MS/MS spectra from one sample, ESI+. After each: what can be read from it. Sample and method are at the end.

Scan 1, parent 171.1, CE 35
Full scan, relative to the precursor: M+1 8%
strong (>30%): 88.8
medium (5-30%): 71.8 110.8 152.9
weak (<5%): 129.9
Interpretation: Tentative composition C9H19N2O+. This spectrum alone may not be enough to confirm it. Retention 28.2 min.

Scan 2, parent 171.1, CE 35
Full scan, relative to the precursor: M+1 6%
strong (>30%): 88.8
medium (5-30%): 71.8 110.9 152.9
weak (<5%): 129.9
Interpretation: Tentative composition C9H19N2O+. This spectrum alone may not be enough to confirm it. Retention 28.2 min.

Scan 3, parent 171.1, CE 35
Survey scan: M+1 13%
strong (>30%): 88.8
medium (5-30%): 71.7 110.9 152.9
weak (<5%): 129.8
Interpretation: Tentative composition C9H19N2O+. This spectrum alone may not be enough to confirm it. Retention 28.3 min.

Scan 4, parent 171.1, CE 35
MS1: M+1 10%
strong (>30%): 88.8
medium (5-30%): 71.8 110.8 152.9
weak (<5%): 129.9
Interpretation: Tentative composition C9H19N2O+. This spectrum alone may not be enough to confirm it. Retention 28.3 min.

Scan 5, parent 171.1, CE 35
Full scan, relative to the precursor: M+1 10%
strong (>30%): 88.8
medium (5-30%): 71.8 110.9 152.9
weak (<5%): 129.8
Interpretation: Tentative composition C9H19N2O+. This spectrum alone may not be enough to confirm it. Retention 28.3 min.

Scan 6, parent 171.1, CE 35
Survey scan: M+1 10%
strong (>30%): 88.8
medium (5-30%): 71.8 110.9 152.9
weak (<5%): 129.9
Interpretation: Tentative composition C9H19N2O+. This spectrum alone may not be enough to confirm it. Retention 28.3 min.

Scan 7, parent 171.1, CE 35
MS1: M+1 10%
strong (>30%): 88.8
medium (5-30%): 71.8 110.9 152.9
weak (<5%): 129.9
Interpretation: Tentative composition C9H19N2O+. This spectrum alone may not be enough to confirm it. Retention 28.4 min.

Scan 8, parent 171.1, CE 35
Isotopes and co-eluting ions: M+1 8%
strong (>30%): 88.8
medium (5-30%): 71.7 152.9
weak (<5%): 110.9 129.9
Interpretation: Tentative composition C9H19N2O+. This spectrum alone may not be enough to confirm it. Retention 28.4 min.

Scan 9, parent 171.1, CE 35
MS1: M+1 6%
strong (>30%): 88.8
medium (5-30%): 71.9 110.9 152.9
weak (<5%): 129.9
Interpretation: Tentative composition C9H19N2O+. This spectrum alone may not be enough to confirm it. Retention 28.4 min.

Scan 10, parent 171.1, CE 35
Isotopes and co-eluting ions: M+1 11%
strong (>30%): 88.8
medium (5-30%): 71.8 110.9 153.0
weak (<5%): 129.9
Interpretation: Tentative composition C9H19N2O+. This spectrum alone may not be enough to confirm it. Retention 28.5 min.

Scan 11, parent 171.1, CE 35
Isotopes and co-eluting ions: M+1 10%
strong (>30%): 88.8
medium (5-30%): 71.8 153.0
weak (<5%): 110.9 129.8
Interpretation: Tentative composition C9H19N2O+. This spectrum alone may not be enough to confirm it. Retention 28.5 min.

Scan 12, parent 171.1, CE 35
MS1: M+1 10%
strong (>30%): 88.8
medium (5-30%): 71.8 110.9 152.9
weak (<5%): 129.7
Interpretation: Tentative composition C9H19N2O+. This spectrum alone may not be enough to confirm it. Retention 28.5 min.

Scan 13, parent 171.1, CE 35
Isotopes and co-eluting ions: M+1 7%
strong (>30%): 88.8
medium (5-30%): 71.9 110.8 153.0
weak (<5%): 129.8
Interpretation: Tentative composition C9H19N2O+. This spectrum alone may not be enough to confirm it. Retention 28.6 min.

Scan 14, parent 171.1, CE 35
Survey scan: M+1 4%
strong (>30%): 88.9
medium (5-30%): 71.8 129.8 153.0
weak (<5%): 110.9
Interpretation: Tentative composition C9H19N2O+. This spectrum alone may not be enough to confirm it. Retention 28.6 min.

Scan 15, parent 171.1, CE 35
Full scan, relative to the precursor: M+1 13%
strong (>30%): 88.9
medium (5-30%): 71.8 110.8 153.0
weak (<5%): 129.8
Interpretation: Tentative composition C9H19N2O+. This spectrum alone may not be enough to confirm it. Retention 28.6 min.

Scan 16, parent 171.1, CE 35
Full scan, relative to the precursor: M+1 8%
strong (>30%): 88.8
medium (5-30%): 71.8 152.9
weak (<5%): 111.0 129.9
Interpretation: Tentative composition C9H19N2O+. This spectrum alone may not be enough to confirm it. Retention 28.7 min.

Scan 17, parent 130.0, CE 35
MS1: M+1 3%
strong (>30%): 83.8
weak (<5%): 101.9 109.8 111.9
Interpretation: Tentative composition C5H8NO3+. This spectrum alone may not be enough to confirm it. Retention 28.7 min.

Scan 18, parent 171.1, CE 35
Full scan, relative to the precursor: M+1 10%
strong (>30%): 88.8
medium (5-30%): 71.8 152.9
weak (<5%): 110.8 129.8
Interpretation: Tentative composition C9H19N2O+. This spectrum alone may not be enough to confirm it. Retention 28.7 min.

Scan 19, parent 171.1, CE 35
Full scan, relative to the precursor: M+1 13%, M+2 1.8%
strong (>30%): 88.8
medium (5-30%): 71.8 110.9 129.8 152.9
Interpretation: Tentative composition C9H19N2O+. This spectrum alone may not be enough to confirm it. Retention 28.7 min.

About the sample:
Species named by the depositors: Solanum lycopersicum
MS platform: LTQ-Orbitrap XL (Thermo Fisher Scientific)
Sample metadata: dev stage: stage 2 fruit; tissue: fruit; isolate: KTP001; organism: Solanum lycopersicum
Title: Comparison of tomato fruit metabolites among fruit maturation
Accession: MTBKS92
